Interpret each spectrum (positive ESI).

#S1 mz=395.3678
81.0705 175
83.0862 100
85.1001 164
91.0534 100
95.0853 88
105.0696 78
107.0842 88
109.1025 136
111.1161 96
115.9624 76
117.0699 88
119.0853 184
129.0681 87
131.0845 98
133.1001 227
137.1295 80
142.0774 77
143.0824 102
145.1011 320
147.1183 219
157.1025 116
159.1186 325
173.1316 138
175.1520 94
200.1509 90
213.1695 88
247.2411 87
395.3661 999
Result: Ion formula C29H47+; adduct and structure open. A better scan would help confirm this. Eluted at 490 s.

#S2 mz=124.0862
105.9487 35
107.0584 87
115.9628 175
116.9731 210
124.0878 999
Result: Mass differences fit NH3 to 107.0584. Ion formula C6H10N3+; adduct and structure open. A better scan would help confirm this. Eluted at 490 s.

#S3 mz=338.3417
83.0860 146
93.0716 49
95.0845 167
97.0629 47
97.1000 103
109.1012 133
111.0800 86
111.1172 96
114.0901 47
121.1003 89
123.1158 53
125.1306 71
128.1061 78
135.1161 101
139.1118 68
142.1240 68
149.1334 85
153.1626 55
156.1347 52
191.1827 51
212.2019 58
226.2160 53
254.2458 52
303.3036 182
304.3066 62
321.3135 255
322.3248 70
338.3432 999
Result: Mass differences fit NH3 to 321.3135, H2O + NH3 to 303.3036. Candidate ion formulas, none certain: C22H44NO+ (63% of fragment height). If right, neutral C22H43NO, [M+H]+. Assuming C22H44NO+: peaks explained: 321.3135 C22H41O+, 303.3036 C22H39+, 109.1012 C8H13+, 97.1000 C7H13+, 95.0845 C7H11+, 83.0860 C6H11+. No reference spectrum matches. Eluted at 490 s.

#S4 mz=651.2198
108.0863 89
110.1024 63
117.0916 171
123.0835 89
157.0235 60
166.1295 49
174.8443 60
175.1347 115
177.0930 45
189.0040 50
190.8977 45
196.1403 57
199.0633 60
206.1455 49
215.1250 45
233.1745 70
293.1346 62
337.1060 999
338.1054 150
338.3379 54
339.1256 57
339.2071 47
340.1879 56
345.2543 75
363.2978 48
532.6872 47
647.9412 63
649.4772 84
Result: Assigned ions: 337.1060 C20H17O5+, 293.1346 C14H22NaO5+, 233.1745 C12H25O4+, 117.0916 C6H13O2+. Tentative composition C36H36NaO10+. Eluted at 491 s.

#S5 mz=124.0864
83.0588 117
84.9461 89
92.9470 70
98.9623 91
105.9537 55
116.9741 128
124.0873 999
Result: Ion formula C6H10N3+; adduct and structure open. A better scan would help confirm this. Eluted at 491 s.

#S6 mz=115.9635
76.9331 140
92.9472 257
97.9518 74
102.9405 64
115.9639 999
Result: Reads as inorganic or metal-containing ion. Eluted at 491 s.

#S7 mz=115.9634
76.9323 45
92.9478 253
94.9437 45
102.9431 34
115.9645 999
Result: Reads as inorganic or metal-containing ion. Eluted at 492 s.

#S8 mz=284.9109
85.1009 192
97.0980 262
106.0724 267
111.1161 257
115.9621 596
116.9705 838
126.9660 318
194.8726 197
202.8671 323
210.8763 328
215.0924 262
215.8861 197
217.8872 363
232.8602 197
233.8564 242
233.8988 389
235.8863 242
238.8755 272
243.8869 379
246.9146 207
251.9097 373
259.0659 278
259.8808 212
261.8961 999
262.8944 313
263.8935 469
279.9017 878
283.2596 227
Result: Reads as inorganic or metal-containing ion. Eluted at 492 s.

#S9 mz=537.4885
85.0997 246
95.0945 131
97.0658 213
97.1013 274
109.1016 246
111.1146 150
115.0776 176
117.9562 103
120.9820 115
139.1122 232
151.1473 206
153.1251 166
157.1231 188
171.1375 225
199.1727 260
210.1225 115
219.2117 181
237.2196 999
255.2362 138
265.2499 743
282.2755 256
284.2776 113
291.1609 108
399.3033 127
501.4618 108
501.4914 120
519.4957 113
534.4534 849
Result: Fragment formulas: 237.2196 C16H29O+, 139.1122 C9H15O+, 109.1016 C8H13+, 97.1013 C7H13+. Tentative composition C34H65O4+. Eluted at 495 s.

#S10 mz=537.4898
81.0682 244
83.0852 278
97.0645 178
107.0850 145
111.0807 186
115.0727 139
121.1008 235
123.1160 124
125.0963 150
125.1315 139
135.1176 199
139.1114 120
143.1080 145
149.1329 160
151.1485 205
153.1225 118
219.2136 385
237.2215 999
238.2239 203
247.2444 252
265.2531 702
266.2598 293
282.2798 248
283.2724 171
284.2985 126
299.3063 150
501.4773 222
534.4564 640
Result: Ion formula C34H65O4+; adduct and structure open. A better scan would help confirm this. Eluted at 498 s.

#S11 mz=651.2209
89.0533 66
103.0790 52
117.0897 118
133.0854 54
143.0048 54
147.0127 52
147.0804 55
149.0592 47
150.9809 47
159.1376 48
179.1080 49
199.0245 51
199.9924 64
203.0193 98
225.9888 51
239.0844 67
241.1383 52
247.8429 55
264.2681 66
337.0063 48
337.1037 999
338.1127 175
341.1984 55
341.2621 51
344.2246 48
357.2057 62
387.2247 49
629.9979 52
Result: Tentative composition C36H36NaO10+. A better scan would help confirm this. Eluted at 500 s.

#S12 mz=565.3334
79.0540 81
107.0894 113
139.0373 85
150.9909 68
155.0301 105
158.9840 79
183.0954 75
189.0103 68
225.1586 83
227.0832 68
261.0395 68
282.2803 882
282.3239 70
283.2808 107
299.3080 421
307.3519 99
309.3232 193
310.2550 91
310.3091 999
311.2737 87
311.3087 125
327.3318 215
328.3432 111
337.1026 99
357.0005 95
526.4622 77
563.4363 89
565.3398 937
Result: Fragments with one fitting formula: 79.0540 C6H7+. No formula scored well. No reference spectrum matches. Eluted at 500 s.

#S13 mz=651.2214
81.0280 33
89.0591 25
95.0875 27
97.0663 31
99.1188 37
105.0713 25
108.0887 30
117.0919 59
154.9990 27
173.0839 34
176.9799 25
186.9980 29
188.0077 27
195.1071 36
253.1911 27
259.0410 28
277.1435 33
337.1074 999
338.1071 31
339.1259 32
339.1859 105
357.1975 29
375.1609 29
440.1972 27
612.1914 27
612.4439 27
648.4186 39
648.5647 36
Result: Tentative composition C36H36NaO10+. A better scan would help confirm this. Eluted at 501 s.

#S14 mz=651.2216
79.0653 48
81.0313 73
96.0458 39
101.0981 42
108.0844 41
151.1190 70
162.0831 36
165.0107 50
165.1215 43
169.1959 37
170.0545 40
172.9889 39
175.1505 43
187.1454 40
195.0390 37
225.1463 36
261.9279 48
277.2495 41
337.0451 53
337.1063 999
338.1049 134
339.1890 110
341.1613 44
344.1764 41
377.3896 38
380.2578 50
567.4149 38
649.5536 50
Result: Tentative composition C36H36NaO10+. A better scan would help confirm this. Eluted at 502 s.

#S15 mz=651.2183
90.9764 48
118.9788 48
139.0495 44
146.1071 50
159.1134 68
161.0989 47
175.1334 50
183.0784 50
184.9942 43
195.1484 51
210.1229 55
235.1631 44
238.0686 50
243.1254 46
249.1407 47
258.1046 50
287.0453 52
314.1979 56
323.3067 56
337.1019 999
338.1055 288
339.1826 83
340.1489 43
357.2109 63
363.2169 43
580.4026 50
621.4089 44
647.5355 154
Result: Tentative composition C36H36NaO10+. A better scan would help confirm this. Eluted at 503 s.

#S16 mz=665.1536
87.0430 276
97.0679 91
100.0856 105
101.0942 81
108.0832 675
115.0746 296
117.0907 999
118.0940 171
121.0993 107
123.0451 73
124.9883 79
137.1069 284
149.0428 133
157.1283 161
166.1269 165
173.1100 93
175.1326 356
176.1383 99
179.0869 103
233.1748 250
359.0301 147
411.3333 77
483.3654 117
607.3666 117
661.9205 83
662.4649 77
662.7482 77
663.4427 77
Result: Fragments with one fitting formula: 137.1069 C8H13N2+, 117.0907 C6H13O2+, 87.0430 C4H7O2+. No formula scored well. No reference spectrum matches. Eluted at 504 s.

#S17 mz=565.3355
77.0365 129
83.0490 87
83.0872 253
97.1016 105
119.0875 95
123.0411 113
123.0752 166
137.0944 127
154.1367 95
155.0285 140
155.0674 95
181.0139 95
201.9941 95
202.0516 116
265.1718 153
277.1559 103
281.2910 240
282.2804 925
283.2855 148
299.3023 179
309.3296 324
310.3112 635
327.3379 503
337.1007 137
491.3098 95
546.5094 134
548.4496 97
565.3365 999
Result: Fragments with one fitting formula: 97.1016 C7H13+, 83.0490 C5H7O+. No formula scored well. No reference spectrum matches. Eluted at 504 s.

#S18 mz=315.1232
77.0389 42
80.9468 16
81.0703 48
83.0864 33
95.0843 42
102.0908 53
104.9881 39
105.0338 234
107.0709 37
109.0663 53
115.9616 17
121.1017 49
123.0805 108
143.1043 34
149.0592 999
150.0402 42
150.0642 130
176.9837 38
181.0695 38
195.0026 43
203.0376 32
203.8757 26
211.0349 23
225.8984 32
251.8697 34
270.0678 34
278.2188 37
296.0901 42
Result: Ion C18H19O5+, likely [M+H]+ of C18H18O5; structure open. A better scan would help confirm this. Eluted at 505 s.
Chance of each structure for C18H18O5 [M+H]+: Diethylene glycol dibenzoate, O=C(OCCOCCOC(=O)c1ccccc1)c1ccccc1 35%; other 65%

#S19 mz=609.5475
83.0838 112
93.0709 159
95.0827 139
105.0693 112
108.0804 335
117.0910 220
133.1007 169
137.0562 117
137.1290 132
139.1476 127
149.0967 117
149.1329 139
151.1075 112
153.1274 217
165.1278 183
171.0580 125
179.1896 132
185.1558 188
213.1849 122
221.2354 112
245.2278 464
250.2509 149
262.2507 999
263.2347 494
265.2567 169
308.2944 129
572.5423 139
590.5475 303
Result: Tentative composition C38H73O5+. A better scan would help confirm this. Eluted at 505 s.

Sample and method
Organism: Homo sapiens
Acquired on: maXis
Study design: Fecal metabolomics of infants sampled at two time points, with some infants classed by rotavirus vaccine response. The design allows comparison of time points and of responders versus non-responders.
Recent antibiotic use: <1 month
Material: stool
Extract: ethanol extraction
Project: CMI - UVA Fecal Metabolomics 10.11.2018
